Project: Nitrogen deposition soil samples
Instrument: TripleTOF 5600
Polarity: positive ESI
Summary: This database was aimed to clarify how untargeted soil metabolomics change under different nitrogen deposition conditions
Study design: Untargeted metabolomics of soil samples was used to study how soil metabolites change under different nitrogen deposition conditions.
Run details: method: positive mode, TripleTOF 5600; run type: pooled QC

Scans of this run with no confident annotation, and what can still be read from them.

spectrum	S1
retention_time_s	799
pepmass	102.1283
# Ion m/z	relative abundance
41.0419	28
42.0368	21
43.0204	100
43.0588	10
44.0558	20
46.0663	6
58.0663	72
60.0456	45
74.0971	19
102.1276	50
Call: Ion C6H16N+, likely [M+H]+ of C6H15N; structure open. Some main peaks are unassigned, so the spectrum may be mixed.

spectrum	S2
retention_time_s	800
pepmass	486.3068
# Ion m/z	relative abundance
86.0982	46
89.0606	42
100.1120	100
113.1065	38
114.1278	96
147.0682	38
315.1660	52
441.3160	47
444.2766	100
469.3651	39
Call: By mass alone: 114.1278 C7H16N+, 113.1065 C6H13N2+, 100.1120 C6H14N+, 89.0606 C4H9O2+. Commonly read as 89.0606 (polyethylene glycol unit), though other structures fit.

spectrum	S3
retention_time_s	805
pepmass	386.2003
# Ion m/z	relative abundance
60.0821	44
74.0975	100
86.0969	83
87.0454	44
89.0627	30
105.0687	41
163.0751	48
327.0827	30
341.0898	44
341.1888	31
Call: By mass alone: 87.0454 C4H7O2+, 86.0969 C5H12N+, 74.0975 C4H12N+, 60.0821 C3H10N+. Commonly read as 86.0969 (leucine or isoleucine immonium), though other structures fit.

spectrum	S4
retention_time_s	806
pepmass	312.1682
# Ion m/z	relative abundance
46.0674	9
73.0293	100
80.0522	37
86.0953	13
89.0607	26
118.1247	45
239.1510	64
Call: By mass alone: 89.0607 C4H9O2+, 86.0953 C5H12N+, 73.0293 C3H5O2+. Commonly read as 89.0607 (polyethylene glycol unit), though other structures fit.

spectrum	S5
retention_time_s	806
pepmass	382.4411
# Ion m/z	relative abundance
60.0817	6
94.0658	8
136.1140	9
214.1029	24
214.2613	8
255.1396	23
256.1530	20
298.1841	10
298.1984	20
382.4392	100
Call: By mass alone: 94.0658 C6H8N+, 60.0817 C3H10N+.

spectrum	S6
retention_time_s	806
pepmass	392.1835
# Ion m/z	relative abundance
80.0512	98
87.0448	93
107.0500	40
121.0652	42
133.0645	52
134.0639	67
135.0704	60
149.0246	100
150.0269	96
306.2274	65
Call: By mass alone: 107.0500 C7H7O+, 87.0448 C4H7O2+.

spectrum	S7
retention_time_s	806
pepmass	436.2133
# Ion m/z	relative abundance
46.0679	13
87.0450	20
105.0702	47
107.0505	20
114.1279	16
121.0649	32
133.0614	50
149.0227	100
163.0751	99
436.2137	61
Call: By mass alone: 114.1279 C7H16N+, 107.0505 C7H7O+, 105.0702 C8H9+, 87.0450 C4H7O2+.

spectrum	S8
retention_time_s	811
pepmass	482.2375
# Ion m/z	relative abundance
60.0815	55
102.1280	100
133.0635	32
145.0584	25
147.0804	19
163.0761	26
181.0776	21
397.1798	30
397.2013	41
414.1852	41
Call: By mass alone: 102.1280 C6H16N+, 60.0815 C3H10N+.

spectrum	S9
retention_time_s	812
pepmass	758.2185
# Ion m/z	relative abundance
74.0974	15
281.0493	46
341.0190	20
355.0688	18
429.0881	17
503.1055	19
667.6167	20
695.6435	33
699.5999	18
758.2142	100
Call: By mass alone: 74.0974 C4H12N+.

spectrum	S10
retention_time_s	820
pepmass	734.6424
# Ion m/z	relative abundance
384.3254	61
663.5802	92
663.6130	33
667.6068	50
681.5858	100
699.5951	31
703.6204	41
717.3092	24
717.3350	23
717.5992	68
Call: Formula candidates: C42H89NO6P+ (score 0.12, explains 87%).

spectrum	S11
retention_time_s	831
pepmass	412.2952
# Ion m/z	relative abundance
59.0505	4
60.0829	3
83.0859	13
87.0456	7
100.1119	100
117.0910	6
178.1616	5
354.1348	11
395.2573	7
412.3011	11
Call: Formula candidates: C25H38N3O2+ (score 0.10, explains 62%). By mass alone: 100.1119 C6H14N+, 83.0859 C6H11+.

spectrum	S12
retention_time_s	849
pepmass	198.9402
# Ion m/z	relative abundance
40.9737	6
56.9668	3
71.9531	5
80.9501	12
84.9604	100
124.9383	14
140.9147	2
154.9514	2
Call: Reads as inorganic or metal-containing ion. Confidence 0.80.

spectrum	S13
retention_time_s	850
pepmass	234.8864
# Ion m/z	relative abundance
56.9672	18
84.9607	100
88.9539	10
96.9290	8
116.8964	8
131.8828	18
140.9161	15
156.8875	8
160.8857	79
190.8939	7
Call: Reads as inorganic or metal-containing ion. Confidence 0.80.

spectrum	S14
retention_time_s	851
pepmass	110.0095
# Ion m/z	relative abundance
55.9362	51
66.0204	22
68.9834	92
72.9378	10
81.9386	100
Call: Reads as inorganic or metal-containing ion. Confidence 0.80.

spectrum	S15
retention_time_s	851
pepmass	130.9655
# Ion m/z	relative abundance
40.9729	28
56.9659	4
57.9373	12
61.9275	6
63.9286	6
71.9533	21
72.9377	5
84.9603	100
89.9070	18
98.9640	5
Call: Reads as inorganic or metal-containing ion. Confidence 0.80.

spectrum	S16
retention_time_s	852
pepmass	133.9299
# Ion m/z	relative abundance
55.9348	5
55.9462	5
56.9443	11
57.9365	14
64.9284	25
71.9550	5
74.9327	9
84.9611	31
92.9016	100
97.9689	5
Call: Reads as inorganic or metal-containing ion. Confidence 0.80.

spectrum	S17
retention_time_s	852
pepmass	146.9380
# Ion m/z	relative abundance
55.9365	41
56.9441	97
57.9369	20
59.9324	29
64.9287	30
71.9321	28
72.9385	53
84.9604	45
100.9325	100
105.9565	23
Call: Reads as inorganic or metal-containing ion. Confidence 0.80.

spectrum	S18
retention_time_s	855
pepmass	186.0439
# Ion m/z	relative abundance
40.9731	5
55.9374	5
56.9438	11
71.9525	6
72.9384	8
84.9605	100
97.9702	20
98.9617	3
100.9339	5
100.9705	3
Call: Reads as inorganic or metal-containing ion. Confidence 0.80.

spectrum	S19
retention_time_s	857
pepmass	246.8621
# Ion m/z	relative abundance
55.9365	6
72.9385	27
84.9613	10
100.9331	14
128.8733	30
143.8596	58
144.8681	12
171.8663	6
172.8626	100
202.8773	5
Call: Reads as inorganic or metal-containing ion. Confidence 0.80.

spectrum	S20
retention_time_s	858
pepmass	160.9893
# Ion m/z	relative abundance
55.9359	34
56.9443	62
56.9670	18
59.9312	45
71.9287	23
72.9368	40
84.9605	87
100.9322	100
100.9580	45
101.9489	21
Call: Reads as inorganic or metal-containing ion. Confidence 0.80.

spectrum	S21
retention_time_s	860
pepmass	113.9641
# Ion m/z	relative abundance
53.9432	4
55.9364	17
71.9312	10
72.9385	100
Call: Reads as inorganic or metal-containing ion. Confidence 0.80.

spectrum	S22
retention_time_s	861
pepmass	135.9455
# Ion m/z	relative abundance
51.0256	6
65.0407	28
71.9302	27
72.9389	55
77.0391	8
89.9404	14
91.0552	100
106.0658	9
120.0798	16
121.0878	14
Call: Neutral losses: CH2O2 to 89.9404, CH2O2 + H2O to 71.9302.

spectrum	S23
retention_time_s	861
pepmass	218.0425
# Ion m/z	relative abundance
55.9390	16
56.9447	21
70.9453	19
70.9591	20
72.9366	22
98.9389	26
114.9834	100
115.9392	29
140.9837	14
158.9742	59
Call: Reads as inorganic or metal-containing ion. Confidence 0.80.

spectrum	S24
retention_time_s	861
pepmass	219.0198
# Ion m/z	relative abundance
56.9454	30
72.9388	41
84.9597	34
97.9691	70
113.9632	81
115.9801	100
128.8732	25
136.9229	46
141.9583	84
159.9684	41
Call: Reads as inorganic or metal-containing ion. Confidence 0.80.

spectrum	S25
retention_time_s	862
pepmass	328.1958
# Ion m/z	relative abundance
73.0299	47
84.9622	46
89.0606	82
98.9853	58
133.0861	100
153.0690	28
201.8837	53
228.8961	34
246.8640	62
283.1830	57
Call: By mass alone: 89.0606 C4H9O2+. Commonly read as 89.0606 (polyethylene glycol unit), though other structures fit.

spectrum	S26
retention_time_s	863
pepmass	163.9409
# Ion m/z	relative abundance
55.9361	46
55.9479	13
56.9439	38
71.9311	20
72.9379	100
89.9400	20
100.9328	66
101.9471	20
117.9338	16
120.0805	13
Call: Reads as inorganic or metal-containing ion. Confidence 0.80.

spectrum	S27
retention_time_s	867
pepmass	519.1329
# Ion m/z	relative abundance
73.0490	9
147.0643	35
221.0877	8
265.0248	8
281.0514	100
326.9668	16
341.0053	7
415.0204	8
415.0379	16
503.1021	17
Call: Reads as siloxane background ion. Confidence 0.95.

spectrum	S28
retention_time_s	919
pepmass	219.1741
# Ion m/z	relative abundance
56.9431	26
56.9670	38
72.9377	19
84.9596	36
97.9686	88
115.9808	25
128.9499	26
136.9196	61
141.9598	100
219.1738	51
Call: Unknown.
